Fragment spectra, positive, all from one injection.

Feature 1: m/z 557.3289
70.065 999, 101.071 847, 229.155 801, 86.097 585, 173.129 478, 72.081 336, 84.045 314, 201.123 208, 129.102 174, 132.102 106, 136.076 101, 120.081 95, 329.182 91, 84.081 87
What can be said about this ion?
C25H45N6O8+; most likely C25H44N6O8 as [M+H]+. No structure assigned. tR 139 s.
Peak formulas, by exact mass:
- 70.065 C4H8N+
- 72.081 C4H10N+
- 84.045 C4H6NO+
- 84.081 C5H10N+
- 86.097 C5H12N+
- 101.071 C4H9N2O+
- 120.081 C8H10N+
- 129.102 C6H13N2O+
- 132.102 C6H14NO2+
- 136.076 C8H10NO+
- 173.129 C8H17N2O2+
- 201.123 C9H17N2O3+
- 229.155 C11H21N2O3+
- 329.182 C14H25N4O5+

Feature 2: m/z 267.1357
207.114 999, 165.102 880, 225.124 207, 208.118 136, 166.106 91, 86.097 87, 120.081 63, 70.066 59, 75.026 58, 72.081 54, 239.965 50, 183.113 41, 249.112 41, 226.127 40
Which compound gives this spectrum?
C13H19N2O4+; most likely C13H18N2O4 as [M+H]+. No structure assigned. tR 143 s.

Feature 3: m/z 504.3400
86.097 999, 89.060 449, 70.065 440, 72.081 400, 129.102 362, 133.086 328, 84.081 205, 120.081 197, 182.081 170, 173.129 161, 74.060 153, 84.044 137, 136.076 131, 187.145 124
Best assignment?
Best ion formula, uncertain: C22H50NO11+. Likely class: Organooxygen compounds. A better scan would help confirm this. tR 137 s.
Peak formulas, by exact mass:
- 89.060 C4H9O2+
- 133.086 C6H13O3+
- 182.081 C9H12NO3+

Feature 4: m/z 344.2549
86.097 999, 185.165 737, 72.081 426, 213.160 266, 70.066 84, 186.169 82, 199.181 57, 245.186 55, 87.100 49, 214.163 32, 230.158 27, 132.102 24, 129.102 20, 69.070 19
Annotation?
Tentatively Val-Leu-Ile, CCC(C)C(NC(=O)C(CC(C)C)NC(=O)C(N)C(C)C)C(=O)O or a related isomer (C17H33N3O4, [M+H]+). Likely class: Polypeptides. tR 139 s.
Peak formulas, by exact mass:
- 70.066 C4H8N+
- 72.081 C4H10N+
- 86.097 C5H12N+
- 185.165 C10H21N2O+
- 199.181 C11H23N2O+
- 213.160 C11H21N2O2+
- 245.186 C12H25N2O3+ (loss of C5H9NO)
Chance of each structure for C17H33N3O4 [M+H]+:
- Val-Ile-Ile, CCC(C)C(NC(=O)C(NC(=O)C(N)C(C)C)C(C)CC)C(=O)O: 0.06
- Val-Ile-Leu, CCC(C)C(NC(=O)C(N)C(C)C)C(=O)NC(CC(C)C)C(=O)O: 0.04
- Val-Leu-Ile, CCC(C)C(NC(=O)C(CC(C)C)NC(=O)C(N)C(C)C)C(=O)O: 0.03
- none of these: 0.87

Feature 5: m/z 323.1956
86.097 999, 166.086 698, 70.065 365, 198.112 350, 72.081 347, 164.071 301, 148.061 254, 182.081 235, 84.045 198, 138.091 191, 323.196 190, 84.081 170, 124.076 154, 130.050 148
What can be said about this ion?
Best ion formula, uncertain: C17H27N2O4+. This spectrum alone may not be enough to confirm it. tR 136 s.
Peak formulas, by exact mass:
- 70.065 C4H8N+
- 72.081 C4H10N+
- 84.045 C4H6NO+
- 84.081 C5H10N+
- 86.097 C5H12N+
- 124.076 C7H10NO+
- 130.050 C5H8NO3+
- 138.091 C8H12NO+
- 148.061 C5H10NO4+
- 164.071 C9H10NO2+
- 166.086 C9H12NO2+
- 182.081 C9H12NO3+
- 198.112 C10H16NO3+
- 323.196 precursor

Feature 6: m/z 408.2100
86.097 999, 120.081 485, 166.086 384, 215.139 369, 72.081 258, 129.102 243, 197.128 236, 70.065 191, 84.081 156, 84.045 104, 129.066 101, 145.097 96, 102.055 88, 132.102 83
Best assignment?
Tentatively Ile-Glu-Phe, CCC(C)C(N)C(=O)NC(CCC(=O)O)C(=O)NC(Cc1ccccc1)C(=O)O or a related isomer (C20H29N3O6, [M+H]+). tR 142 s.
Peak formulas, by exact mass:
- 70.065 C4H8N+
- 72.081 C4H10N+
- 84.045 C4H6NO+
- 84.081 C5H10N+
- 86.097 C5H12N+
- 102.055 C4H8NO2+
- 120.081 C8H10N+
- 129.066 C5H9N2O2+
- 129.102 C6H13N2O+
- 132.102 C6H14NO2+
- 145.097 C6H13N2O2+
- 166.086 C9H12NO2+
- 197.128 C10H17N2O2+
- 215.139 C10H19N2O3+
Chance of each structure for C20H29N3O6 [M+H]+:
- Ile-Glu-Phe, CCC(C)C(N)C(=O)NC(CCC(=O)O)C(=O)NC(Cc1ccccc1)C(=O)O: 0.33
- Leu-Glu-Phe, CC(C)CC(N)C(=O)NC(CCC(=O)O)C(=O)NC(Cc1ccccc1)C(=O)O: 0.09
- Glu-Ile-Phe, CCC(C)C(NC(=O)C(N)CCC(=O)O)C(=O)NC(Cc1ccccc1)C(=O)O: 0.04
- none of these: 0.54

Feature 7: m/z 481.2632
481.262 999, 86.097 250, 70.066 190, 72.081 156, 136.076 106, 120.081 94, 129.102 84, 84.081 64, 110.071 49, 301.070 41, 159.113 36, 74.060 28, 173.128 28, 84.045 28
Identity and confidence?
Fragments with one fitting formula: 136.076 C8H10NO+, 120.081 C8H10N+, 86.097 C5H12N+, 84.081 C5H10N+, 84.045 C4H6NO+, 74.060 C3H8NO+, 72.081 C4H10N+, 70.066 C4H8N+. Commonly read as 136.076 (tyrosine immonium), 120.081 (phenylalanine immonium), 86.097 (leucine or isoleucine immonium), though other structures fit. tR 136 s.

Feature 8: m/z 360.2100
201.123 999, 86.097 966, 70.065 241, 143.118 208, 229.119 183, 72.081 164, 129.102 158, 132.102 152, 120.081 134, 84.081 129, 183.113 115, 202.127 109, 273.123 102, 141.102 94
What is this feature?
Fragments with one fitting formula: 120.081 C8H10N+, 86.097 C5H12N+, 84.081 C5H10N+, 72.081 C4H10N+, 70.065 C4H8N+. Commonly read as 86.097 (leucine or isoleucine immonium), 70.065 (proline immonium), though other structures fit. tR 142 s.

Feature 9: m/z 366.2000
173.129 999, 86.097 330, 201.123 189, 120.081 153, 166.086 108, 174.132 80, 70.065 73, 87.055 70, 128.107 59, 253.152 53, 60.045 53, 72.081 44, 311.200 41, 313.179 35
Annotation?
Tentatively Ser-Leu-Phe, CC(C)CC(NC(=O)C(N)CO)C(=O)NC(Cc1ccccc1)C(=O)O or a related isomer (C18H27N3O5, [M+H]+). Likely class: Polypeptides. tR 145 s.
Peak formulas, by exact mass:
- 60.045 C2H6NO+
- 70.065 C4H8N+
- 72.081 C4H10N+
- 86.097 C5H12N+
- 87.055 C3H7N2O+
- 120.081 C8H10N+
- 128.107 C7H14NO+
- 166.086 C9H12NO2+
- 173.129 C8H17N2O2+
- 201.123 C9H17N2O3+
Chance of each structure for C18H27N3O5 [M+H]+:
- Ser-Ile-Phe, CCC(C)C(NC(=O)C(N)CO)C(=O)NC(Cc1ccccc1)C(=O)O: 0.23
- Ser-Leu-Phe, CC(C)CC(NC(=O)C(N)CO)C(=O)NC(Cc1ccccc1)C(=O)O: 0.13
- none of these: 0.64

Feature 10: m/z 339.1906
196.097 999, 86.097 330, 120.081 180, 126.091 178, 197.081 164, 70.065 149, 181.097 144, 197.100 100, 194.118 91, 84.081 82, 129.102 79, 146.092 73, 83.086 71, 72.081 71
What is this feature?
Best ion formula, uncertain: C17H27N2O5+. This ion alone may not settle the call. tR 139 s.
Peak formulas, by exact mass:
- 70.065 C4H8N+
- 72.081 C4H10N+
- 83.086 C6H11+
- 84.081 C5H10N+
- 86.097 C5H12N+
- 120.081 C8H10N+
- 126.091 C7H12NO+
- 129.102 C6H13N2O+
- 181.097 C9H13N2O2+
- 194.118 C11H16NO2+
- 196.097 C10H14NO3+
- 197.081 C10H13O4+

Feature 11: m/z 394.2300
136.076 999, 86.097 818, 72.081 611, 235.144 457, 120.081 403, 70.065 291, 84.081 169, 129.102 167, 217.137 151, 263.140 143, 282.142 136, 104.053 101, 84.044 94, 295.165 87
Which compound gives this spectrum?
Fragments with one fitting formula: 120.081 C8H10N+, 86.097 C5H12N+, 84.081 C5H10N+, 84.044 C4H6NO+, 72.081 C4H10N+, 70.065 C4H8N+. Commonly read as 120.081 (phenylalanine immonium), 86.097 (leucine or isoleucine immonium), 84.081 (lysine or pipecolate immonium), though other structures fit. tR 135 s.

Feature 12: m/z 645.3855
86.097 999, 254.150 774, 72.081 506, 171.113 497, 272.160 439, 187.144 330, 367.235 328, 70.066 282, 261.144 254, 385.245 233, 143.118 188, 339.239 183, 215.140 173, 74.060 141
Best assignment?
C29H53N6O10+; most likely C29H52N6O10 as [M+H]+. No structure assigned. tR 136 s.
Peak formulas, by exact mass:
- 70.066 C4H8N+
- 72.081 C4H10N+
- 74.060 C3H8NO+
- 86.097 C5H12N+
- 143.118 C7H15N2O+
- 171.113 C8H15N2O2+
- 187.144 C9H19N2O2+
- 215.140 C10H19N2O3+
- 254.150 C12H20N3O3+
- 261.144 C11H21N2O5+
- 272.160 C12H22N3O4+

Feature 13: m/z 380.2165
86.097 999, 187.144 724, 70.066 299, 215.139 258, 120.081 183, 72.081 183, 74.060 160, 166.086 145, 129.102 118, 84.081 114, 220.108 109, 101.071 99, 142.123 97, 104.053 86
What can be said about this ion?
Tentatively Thr-Ile-Phe, CCC(C)C(NC(=O)C(N)C(C)O)C(=O)NC(Cc1ccccc1)C(=O)O or a related isomer (C19H29N3O5, [M+H]+). Likely class: Polypeptides. tR 143 s.
Peak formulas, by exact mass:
- 70.066 C4H8N+
- 72.081 C4H10N+
- 74.060 C3H8NO+
- 84.081 C5H10N+
- 86.097 C5H12N+
- 101.071 C4H9N2O+
- 120.081 C8H10N+
- 129.102 C6H13N2O+
- 142.123 C8H16NO+
- 166.086 C9H12NO2+
- 187.144 C9H19N2O2+
- 215.139 C10H19N2O3+
- 220.108 C11H14N3O2+
Chance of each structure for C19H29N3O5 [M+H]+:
- Ile-Thr-Phe, CCC(C)C(N)C(=O)NC(C(=O)NC(Cc1ccccc1)C(=O)O)C(C)O: 0.30
- Leu-Thr-Phe, CC(C)CC(N)C(=O)NC(C(=O)NC(Cc1ccccc1)C(=O)O)C(C)O: 0.08
- Thr-Ile-Phe, CCC(C)C(NC(=O)C(N)C(C)O)C(=O)NC(Cc1ccccc1)C(=O)O: 0.03
- none of these: 0.59

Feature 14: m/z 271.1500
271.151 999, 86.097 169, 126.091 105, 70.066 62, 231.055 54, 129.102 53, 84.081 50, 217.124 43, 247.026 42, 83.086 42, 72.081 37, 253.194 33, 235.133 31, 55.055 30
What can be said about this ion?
Fragments with one fitting formula: 83.086 C6H11+, 72.081 C4H10N+, 70.066 C4H8N+, 55.055 C4H7+. Commonly read as 70.066 (proline immonium), though other structures fit. Formula candidates: C9H23N2O7+ 0.23. tR 138 s.

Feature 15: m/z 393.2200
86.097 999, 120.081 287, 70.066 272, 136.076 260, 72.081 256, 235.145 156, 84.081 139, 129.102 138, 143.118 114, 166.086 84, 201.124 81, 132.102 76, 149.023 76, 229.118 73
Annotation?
Fragments with one fitting formula: 120.081 C8H10N+, 86.097 C5H12N+, 84.081 C5H10N+, 72.081 C4H10N+, 70.066 C4H8N+. Commonly read as 120.081 (phenylalanine immonium), 86.097 (leucine or isoleucine immonium), 70.066 (proline immonium), though other structures fit. Formula candidates: C21H33N2O3S+ 0.14. tR 140 s.

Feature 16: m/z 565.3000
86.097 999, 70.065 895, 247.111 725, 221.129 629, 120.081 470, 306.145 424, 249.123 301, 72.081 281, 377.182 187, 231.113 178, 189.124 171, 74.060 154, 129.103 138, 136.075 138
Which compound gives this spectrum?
Fragments with one fitting formula: 129.103 C6H13N2O+, 120.081 C8H10N+, 86.097 C5H12N+, 74.060 C3H8NO+, 72.081 C4H10N+, 70.065 C4H8N+. Commonly read as 120.081 (phenylalanine immonium), 86.097 (leucine or isoleucine immonium), 70.065 (proline immonium), though other structures fit. tR 137 s.

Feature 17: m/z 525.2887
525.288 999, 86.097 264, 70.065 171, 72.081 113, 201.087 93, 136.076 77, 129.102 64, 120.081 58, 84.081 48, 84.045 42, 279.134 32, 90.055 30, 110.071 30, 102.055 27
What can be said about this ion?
Fragments with one fitting formula: 120.081 C8H10N+, 102.055 C4H8NO2+, 90.055 C3H8NO2+, 86.097 C5H12N+, 84.081 C5H10N+, 84.045 C4H6NO+, 72.081 C4H10N+, 70.065 C4H8N+. Commonly read as 120.081 (phenylalanine immonium), 86.097 (leucine or isoleucine immonium), 84.081 (lysine or pipecolate immonium), though other structures fit. tR 141 s.

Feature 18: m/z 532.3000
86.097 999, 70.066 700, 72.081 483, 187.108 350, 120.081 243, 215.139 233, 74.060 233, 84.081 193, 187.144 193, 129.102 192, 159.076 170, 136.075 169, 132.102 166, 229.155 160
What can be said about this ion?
Best ion formula, uncertain: C23H42N5O9+. tR 138 s.
Peak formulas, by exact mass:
- 70.066 C4H8N+
- 72.081 C4H10N+
- 74.060 C3H8NO+
- 84.081 C5H10N+
- 86.097 C5H12N+
- 120.081 C8H10N+
- 129.102 C6H13N2O+
- 132.102 C6H14NO2+
- 136.075 C8H10NO+
- 159.076 C6H11N2O3+
- 187.108 C8H15N2O3+
- 187.144 C9H19N2O2+
- 215.139 C10H19N2O3+
- 229.155 C11H21N2O3+

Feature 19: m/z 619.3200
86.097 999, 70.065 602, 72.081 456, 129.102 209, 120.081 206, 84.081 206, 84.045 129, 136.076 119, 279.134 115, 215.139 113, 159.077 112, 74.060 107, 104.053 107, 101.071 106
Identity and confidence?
Fragments with one fitting formula: 120.081 C8H10N+, 101.071 C4H9N2O+, 86.097 C5H12N+, 84.081 C5H10N+, 84.045 C4H6NO+, 74.060 C3H8NO+, 72.081 C4H10N+, 70.065 C4H8N+. Commonly read as 120.081 (phenylalanine immonium), 86.097 (leucine or isoleucine immonium), 84.081 (lysine or pipecolate immonium), though other structures fit. tR 144 s.

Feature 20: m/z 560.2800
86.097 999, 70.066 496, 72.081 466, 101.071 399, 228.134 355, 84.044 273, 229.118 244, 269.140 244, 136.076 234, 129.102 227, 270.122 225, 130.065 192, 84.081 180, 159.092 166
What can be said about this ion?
Best ion formula, uncertain: C26H38N7O7+. A better scan would help confirm this. tR 141 s.
Peak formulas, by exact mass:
- 70.066 C4H8N+
- 72.081 C4H10N+
- 84.044 C4H6NO+
- 84.081 C5H10N+
- 86.097 C5H12N+
- 101.071 C4H9N2O+
- 129.102 C6H13N2O+
- 130.065 C9H8N+
- 136.076 C8H10NO+
- 159.092 C10H11N2+
- 228.134 C10H18N3O3+
- 229.118 C10H17N2O4+
Chance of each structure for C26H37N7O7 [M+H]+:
- CC(C)C(NC(=O)C(CCC(N)=O)NC(=O)C(Cc1c[nH]c2ccccc12)NC(=O)C(N)CCC(N)=O)C(=O)O (in silico): 0.11
- none of these: 0.89

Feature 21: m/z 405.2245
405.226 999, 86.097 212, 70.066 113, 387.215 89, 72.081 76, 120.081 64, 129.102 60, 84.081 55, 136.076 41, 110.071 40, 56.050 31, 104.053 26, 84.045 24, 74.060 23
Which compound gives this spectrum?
Best ion formula, uncertain: C18H33N2O8+. A better scan would help confirm this. tR 137 s.
Peak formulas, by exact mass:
- 56.050 C3H6N+
- 70.066 C4H8N+
- 72.081 C4H10N+
- 74.060 C3H8NO+
- 84.045 C4H6NO+
- 84.081 C5H10N+
- 86.097 C5H12N+
- 120.081 C8H10N+
- 129.102 C6H13N2O+
- 136.076 C8H10NO+
- 387.215 C18H31N2O7+ (loss of H2O)
- 405.226 precursor

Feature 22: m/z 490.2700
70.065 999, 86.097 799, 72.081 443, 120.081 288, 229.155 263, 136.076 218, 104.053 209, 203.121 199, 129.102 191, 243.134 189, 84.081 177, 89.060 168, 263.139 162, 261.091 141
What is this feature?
Fragments with one fitting formula: 120.081 C8H10N+, 89.060 C4H9O2+, 86.097 C5H12N+, 84.081 C5H10N+, 72.081 C4H10N+, 70.065 C4H8N+. Commonly read as 120.081 (phenylalanine immonium), 89.060 (polyethylene glycol unit), 86.097 (leucine or isoleucine immonium), though other structures fit. tR 145 s.

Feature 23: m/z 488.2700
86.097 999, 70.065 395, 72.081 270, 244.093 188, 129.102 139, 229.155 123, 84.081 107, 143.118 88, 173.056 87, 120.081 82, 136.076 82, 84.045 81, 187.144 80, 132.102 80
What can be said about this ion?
Best ion formula, uncertain: C21H38N5O8+. tR 138 s.
Peak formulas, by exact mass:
- 70.065 C4H8N+
- 72.081 C4H10N+
- 84.045 C4H6NO+
- 84.081 C5H10N+
- 86.097 C5H12N+
- 120.081 C8H10N+
- 129.102 C6H13N2O+
- 132.102 C6H14NO2+
- 136.076 C8H10NO+
- 143.118 C7H15N2O+
- 173.056 C6H9N2O4+
- 187.144 C9H19N2O2+
- 229.155 C11H21N2O3+
- 244.093 C9H14N3O5+

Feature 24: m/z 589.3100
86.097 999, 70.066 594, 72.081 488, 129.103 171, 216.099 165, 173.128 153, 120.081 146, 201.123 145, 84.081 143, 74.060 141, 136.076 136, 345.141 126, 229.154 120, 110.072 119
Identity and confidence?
Fragments with one fitting formula: 129.103 C6H13N2O+, 120.081 C8H10N+, 86.097 C5H12N+, 84.081 C5H10N+, 74.060 C3H8NO+, 72.081 C4H10N+, 70.066 C4H8N+. Commonly read as 86.097 (leucine or isoleucine immonium), 70.066 (proline immonium), though other structures fit. tR 142 s.

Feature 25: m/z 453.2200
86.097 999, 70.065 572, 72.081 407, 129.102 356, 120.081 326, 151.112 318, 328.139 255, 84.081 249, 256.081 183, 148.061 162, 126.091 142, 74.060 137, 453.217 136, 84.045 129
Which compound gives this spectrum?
Best ion formula, uncertain: C22H33N2O8+. A better scan would help confirm this. tR 143 s.
Peak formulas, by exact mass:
- 70.065 C4H8N+
- 72.081 C4H10N+
- 74.060 C3H8NO+
- 84.045 C4H6NO+
- 84.081 C5H10N+
- 86.097 C5H12N+
- 120.081 C8H10N+
- 126.091 C7H12NO+
- 129.102 C6H13N2O+
- 148.061 C5H10NO4+
- 151.112 C10H15O+
- 256.081 C11H14NO6+
- 328.139 C15H22NO7+

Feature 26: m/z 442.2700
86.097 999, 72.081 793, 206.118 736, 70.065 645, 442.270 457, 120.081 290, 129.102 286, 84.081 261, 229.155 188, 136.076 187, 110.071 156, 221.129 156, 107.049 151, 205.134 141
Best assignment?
C25H36N3O4+; most likely C25H35N3O4 as [M+H]+. No structure assigned. Likely class: Phenols. tR 138 s.
Peak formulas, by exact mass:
- 70.065 C4H8N+
- 72.081 C4H10N+
- 84.081 C5H10N+
- 86.097 C5H12N+
- 107.049 C7H7O+
- 110.071 C5H8N3+
- 120.081 C8H10N+
- 129.102 C6H13N2O+
- 136.076 C8H10NO+
- 205.134 C12H17N2O+
- 206.118 C12H16NO2+
- 221.129 C12H17N2O2+
- 229.155 C11H21N2O3+
- 442.270 precursor
Chance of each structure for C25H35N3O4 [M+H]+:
- NCCCCN(CCCNC(=O)CCc1ccc(O)cc1)C(=O)CCc1ccc(O)cc1 (in silico): 0.09
- O=C(CCc1ccc(O)cc1)NCCCCNCCCNC(=O)CCc1ccc(O)cc1 (in silico): 0.05
- none of these: 0.86

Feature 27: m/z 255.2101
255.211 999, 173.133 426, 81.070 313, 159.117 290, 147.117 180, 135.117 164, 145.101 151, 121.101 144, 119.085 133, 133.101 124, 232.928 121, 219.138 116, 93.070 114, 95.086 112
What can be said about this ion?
Fragments with one fitting formula: 173.133 C13H17+, 159.117 C12H15+, 147.117 C11H15+, 145.101 C11H13+, 135.117 C10H15+, 133.101 C10H13+, 121.101 C9H13+, 119.085 C9H11+, 95.086 C7H11+, 93.070 C7H9+, 81.070 C6H9+. tR 145 s.

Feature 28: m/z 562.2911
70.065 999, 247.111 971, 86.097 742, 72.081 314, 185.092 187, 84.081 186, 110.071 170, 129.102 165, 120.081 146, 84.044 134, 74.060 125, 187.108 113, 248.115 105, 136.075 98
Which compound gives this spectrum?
Fragments with one fitting formula: 120.081 C8H10N+, 86.097 C5H12N+, 84.081 C5H10N+, 84.044 C4H6NO+, 74.060 C3H8NO+, 72.081 C4H10N+, 70.065 C4H8N+. Commonly read as 86.097 (leucine or isoleucine immonium), 84.081 (lysine or pipecolate immonium), 70.065 (proline immonium), though other structures fit. tR 140 s.

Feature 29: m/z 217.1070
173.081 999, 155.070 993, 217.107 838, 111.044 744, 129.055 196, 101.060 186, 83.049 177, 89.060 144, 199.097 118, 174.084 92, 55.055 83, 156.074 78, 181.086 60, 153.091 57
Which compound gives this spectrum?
Tentatively Lactone G (AA-DEG), O=C1CCCCC(=O)OCCOCCO1 or a related isomer (C10H16O5, [M+H]+). tR 141 s.
Peak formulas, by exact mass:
- 55.055 C4H7+
- 83.049 C5H7O+
- 89.060 C4H9O2+
- 101.060 C5H9O2+
- 111.044 C6H7O2+
- 129.055 C6H9O3+ (loss of C4H8O2)
- 153.091 C9H13O2+ (loss of CH2O2 + H2O)
- 155.070 C8H11O3+ (loss of C2H6O2)
- 173.081 C8H13O4+ (loss of C2H4O)
- 181.086 C10H13O3+ (loss of 2 H2O)
- 199.097 C10H15O4+ (loss of H2O)
- 217.107 precursor
Chance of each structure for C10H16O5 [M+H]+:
- Lactone G (AA-DEG), O=C1CCCCC(=O)OCCOCCO1: 0.49
- none of these: 0.51

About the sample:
Organism or sample type: Rattus norvegicus
Instrument: Q Exactive
Material: feces
Dataset: ONR RatStudy
MassIVE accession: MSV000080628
